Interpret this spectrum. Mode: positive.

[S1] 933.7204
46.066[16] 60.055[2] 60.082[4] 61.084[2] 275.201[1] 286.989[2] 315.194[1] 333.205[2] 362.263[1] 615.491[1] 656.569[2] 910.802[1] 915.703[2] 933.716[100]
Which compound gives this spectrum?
Neutral losses: H2O to 915.703. Fragments with one fitting formula: 60.082 C3H10N+, 46.066 C2H8N+.

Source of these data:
Source: Homo sapiens
Acquired on: 6545 Q-TOF LC/MS
Study: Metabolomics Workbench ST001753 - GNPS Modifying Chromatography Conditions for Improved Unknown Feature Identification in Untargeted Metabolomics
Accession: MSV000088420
